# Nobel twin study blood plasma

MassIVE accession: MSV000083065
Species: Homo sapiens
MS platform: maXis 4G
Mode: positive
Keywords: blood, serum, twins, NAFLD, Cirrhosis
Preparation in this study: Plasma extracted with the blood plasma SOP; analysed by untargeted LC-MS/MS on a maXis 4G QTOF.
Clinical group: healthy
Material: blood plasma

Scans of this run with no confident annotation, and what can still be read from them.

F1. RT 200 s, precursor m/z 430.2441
strong (>30%): 216.124 [C10H18NO4+] 430.245 [C21H36NO8+ (precursor)]
medium (5-30%): 115.037 119.085 [C9H11+] 123.117 [C9H15+] 159.065 [C7H11O4+] 216.083 217.130 257.092 267.014 269.065 315.936 371.039 375.033 411.938
weak (<5%): 84.083 239.973 249.056
-> Best ion formula, uncertain: C21H36NO8+. This scan alone may not settle the call. Confidence 0.75.

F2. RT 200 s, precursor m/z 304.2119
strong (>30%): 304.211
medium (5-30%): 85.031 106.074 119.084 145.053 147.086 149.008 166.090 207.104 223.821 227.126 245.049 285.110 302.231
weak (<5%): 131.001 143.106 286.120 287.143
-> The ion is C15H30NO5+. This scan alone may not settle the call.

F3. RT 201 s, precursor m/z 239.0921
strong (>30%): 179.070 [C10H11O3+ loss of C2H4O2] 193.086 [C11H13O3+ loss of CH2O2] 239.092 [C12H15O5+ (precursor)]
medium (5-30%): 165.054 180.075 194.090 221.083
weak (<5%): 121.061 121.101 133.064 147.082 [C10H11O+ loss of C2H4O4] 149.058 165.090 166.004 175.076
-> Likely formula C12H14O5 ([M+H]+, ion C12H15O5+). This scan alone may not settle the call. Confidence 0.91.
Structure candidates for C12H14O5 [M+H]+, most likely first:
  3-carboxy-4-methyl-5-propylene-2-furanpropanoic acid, CC=Cc1oc(CCC(=O)O)c(C(=O)O)c1C (32%)
  3,4-dimethyl-5-carboxyethyl-2-furanacrylic acid, Cc1c(C=CC(=O)O)oc(CCC(=O)O)c1C (13%)
  CC1=CC(=O)C(CC(=O)O)(CC(=O)O)C(C)=C1 (3%)
  CC1=CC=C(C)C(CC(=O)O)(CC(=O)O)C1=O (3%)
  not listed (49%)

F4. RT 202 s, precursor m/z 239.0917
strong (>30%): 179.071 [C10H11O3+ loss of C2H4O2] 193.086 [C11H13O3+ loss of CH2O2] 239.092 [C12H15O5+ (precursor)]
medium (5-30%): 147.080 [C10H11O+ loss of C2H4O4] 165.055 [C9H9O3+ loss of C3H6O2] 180.074 194.089 221.081 [C12H13O4+ loss of H2O]
weak (<5%): 91.054 [C7H7+] 107.086 133.066 175.077 222.090
-> Likely formula C12H14O5 ([M+H]+, ion C12H15O5+). Confidence 0.78.
Structure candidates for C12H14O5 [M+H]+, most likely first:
  3-carboxy-4-methyl-5-propylene-2-furanpropanoic acid, CC=Cc1oc(CCC(=O)O)c(C(=O)O)c1C (32%)
  3,4-dimethyl-5-carboxyethyl-2-furanacrylic acid, Cc1c(C=CC(=O)O)oc(CCC(=O)O)c1C (5%)
  not listed (63%)

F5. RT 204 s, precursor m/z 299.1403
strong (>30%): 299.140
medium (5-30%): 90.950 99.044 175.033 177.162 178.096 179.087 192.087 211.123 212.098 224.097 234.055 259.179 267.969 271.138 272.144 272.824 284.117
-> Best ion formula, uncertain: C17H19N2O3+. This scan alone may not settle the call. Much of the strong signal is not assigned to this ion.

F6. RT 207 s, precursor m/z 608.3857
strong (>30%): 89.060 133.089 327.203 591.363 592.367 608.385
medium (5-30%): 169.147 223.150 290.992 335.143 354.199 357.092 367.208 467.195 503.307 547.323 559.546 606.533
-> Best ion formula, uncertain: C26H58NO14+. This scan alone may not settle the call.

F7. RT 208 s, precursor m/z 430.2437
strong (>30%): 216.124 [C10H18NO4+] 430.244 [C21H36NO8+ (precursor)]
medium (5-30%): 115.037 123.116 159.067 217.128
weak (<5%): 81.069 176.088 242.135
-> The ion is C21H36NO8+. This scan alone may not settle the call. Confidence 0.92.

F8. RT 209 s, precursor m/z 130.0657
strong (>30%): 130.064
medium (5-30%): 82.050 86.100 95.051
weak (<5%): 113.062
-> Best ion formula, uncertain: C9H8N+. This scan alone may not settle the call.

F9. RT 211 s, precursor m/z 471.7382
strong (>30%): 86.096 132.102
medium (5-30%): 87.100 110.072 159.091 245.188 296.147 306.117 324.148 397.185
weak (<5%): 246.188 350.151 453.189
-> Fragments with one fitting formula: 132.102 C6H14NO2+, 86.096 C5H12N+. Commonly read as 86.096 (leucine or isoleucine immonium), though other structures fit. Formula: undetermined. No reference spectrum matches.

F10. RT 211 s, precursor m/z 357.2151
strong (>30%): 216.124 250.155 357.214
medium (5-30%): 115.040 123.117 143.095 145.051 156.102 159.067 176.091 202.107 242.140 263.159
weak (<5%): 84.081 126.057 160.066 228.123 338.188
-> Fragments with one fitting formula: 145.051 C7H5N4+, 123.117 C9H15+, 115.040 C5H7O3+. Formula: undetermined. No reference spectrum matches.

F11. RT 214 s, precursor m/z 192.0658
strong (>30%): 146.061 [C9H8NO+ loss of CH2O2] 174.056 [C10H8NO2+ loss of H2O] 192.067 [C10H10NO3+ (precursor)]
medium (5-30%): 93.068 94.065 [C6H8N+ loss of C4H2O3] 99.017 120.044 [C7H6NO+ loss of C3H4O2] 130.062 132.042 132.103 135.044 [C8H7O2+ loss of C2H3NO] 147.064 150.058 161.045 175.057 176.059 176.075 181.039
-> Likely formula C10H9NO3 ([M+H]+, ion C10H10NO3+). Confidence 0.72.

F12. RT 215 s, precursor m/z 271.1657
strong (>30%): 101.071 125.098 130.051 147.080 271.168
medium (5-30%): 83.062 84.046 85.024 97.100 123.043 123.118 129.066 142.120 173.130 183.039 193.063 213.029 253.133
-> The ion is C13H23N2O4+.

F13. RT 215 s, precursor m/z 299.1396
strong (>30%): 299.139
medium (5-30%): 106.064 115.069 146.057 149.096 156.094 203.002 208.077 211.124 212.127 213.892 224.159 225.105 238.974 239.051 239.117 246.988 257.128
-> Best ion formula, uncertain: C17H19N2O3+.

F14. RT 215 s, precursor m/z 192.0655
strong (>30%): 146.060 [C9H8NO+ loss of CH2O2] 174.056 [C10H8NO2+ loss of H2O] 192.067 [C10H10NO3+ (precursor)]
medium (5-30%): 88.037 93.864 94.065 [C6H8N+ loss of C4H2O3] 99.008 [C4H3O3+ loss of C6H7N] 100.011 104.052 118.065 [C8H8N+ loss of C2H2O3] 128.048 132.042 135.042 136.973 145.011 150.055 [C8H8NO2+ loss of C2H2O] 151.054 161.066
-> Likely formula C10H9NO3 ([M+H]+, ion C10H10NO3+). This scan alone may not settle the call. Confidence 0.80.
Structure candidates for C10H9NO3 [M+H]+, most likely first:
  (2-oxo-2,3-dihydro-1H-indol-3-yl)acetic acid, O=C(O)CC1C(O)=Nc2ccccc21 (9%)
  5,7-dihydroxy-2-methyl-1H-quinolin-4-one, Cc1cc(=O)c2c(O)cc(O)cc2[nH]1 (3%)
  5-hydroxyindole-3-acetic acid, O=C(O)Cc1c[nH]c2ccc(O)cc12 (3%)
  not listed (85%)

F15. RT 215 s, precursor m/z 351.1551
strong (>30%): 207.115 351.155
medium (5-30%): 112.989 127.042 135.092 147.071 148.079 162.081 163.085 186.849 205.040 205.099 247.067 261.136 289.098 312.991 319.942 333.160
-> Best ion formula, uncertain: C17H23N2O6+. This scan alone may not settle the call.

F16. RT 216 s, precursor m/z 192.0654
strong (>30%): 94.066 [C6H8N+ loss of C4H2O3] 146.061 [C9H8NO+ loss of CH2O2] 174.054 [C10H8NO2+ loss of H2O]
medium (5-30%): 91.053 95.071 99.010 104.050 [C7H6N+ loss of C3H4O3] 105.065 118.068 131.933 132.043 134.046 135.044 [C8H7O2+ loss of C2H3NO] 149.995 150.056 [C8H8NO2+ loss of C2H2O] 168.945 179.990 192.067 [C10H10NO3+ (precursor)]
-> The ion is C10H10NO3+. This scan alone may not settle the call. Confidence 0.97.
Structure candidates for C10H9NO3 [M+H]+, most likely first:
  (2-oxo-2,3-dihydro-1H-indol-3-yl)acetic acid, O=C(O)CC1C(O)=Nc2ccccc21 (9%)
  2-oxo-1,2,3,4-tetrahydroquinoline-4-carboxylic acid, O=C(O)C1CC(O)=Nc2ccccc21 (5%)
  not listed (86%)

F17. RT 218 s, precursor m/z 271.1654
strong (>30%): 130.050 [C5H8NO3+] 271.163 [C13H23N2O4+ (precursor)]
medium (5-30%): 83.059 84.044 [C4H6NO+] 97.101 [C7H13+] 101.071 [C4H9N2O+] 125.095 129.065 [C5H9N2O2+] 142.123 [C8H16NO+] 147.075 211.087 253.146 254.144
weak (<5%): 85.061 131.057 167.072 204.943 266.169
-> Likely formula C13H22N2O4 ([M+H]+, ion C13H23N2O4+). This scan alone may not settle the call. Confidence 0.74.

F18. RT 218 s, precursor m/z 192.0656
strong (>30%): 146.060 [C9H8NO+ loss of CH2O2] 174.055 [C10H8NO2+ loss of H2O] 192.066 [C10H10NO3+ (precursor)]
medium (5-30%): 94.065 [C6H8N+ loss of C4H2O3] 99.008 [C4H3O3+ loss of C6H7N] 118.064 128.048 132.045 [C8H6NO+ loss of C2H4O2] 147.061 150.057 164.073 175.060
weak (<5%): 104.053 120.044
-> Likely formula C10H9NO3 ([M+H]+, ion C10H10NO3+). Confidence 0.86.

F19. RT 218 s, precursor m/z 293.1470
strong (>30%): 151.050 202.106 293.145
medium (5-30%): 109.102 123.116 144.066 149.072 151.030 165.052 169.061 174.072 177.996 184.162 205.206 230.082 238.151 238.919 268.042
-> Fragments with one fitting formula: 169.061 C7H9N2O3+, 144.066 C6H10NO3+, 109.102 C8H13+. Formula: undetermined. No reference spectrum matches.

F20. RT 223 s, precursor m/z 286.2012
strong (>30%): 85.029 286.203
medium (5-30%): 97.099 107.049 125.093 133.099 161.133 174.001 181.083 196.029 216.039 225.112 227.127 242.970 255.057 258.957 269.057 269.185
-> The ion is C15H28NO4+.

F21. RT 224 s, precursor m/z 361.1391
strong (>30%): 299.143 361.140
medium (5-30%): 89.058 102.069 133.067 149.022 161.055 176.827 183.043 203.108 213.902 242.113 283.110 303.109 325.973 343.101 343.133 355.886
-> Best ion formula, uncertain: C18H21N2O6+. This scan alone may not settle the call. Much of the strong signal is not assigned to this ion.

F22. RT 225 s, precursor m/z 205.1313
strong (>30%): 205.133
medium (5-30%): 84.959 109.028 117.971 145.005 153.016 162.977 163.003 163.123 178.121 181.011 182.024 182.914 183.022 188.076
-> The ion is C10H18N2NaO+. This scan alone may not settle the call.

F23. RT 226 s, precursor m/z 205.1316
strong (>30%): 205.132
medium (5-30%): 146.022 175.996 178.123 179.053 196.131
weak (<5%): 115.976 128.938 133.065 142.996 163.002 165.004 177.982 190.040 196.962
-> The ion is C10H18N2NaO+. This scan alone may not settle the call.

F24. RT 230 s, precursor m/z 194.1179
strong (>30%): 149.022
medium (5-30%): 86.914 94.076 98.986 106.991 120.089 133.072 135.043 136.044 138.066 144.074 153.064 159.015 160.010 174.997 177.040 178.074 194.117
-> Best ion formula, uncertain: C11H16NO2+. Much of the strong signal is not assigned to this ion.

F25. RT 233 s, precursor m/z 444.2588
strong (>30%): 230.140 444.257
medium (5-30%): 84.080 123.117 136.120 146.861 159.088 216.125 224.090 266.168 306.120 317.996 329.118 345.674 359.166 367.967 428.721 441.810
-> Fragments with one fitting formula: 123.117 C9H15+, 84.080 C5H10N+. Commonly read as 84.080 (lysine or pipecolate immonium), though other structures fit. Formula: undetermined. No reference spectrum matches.
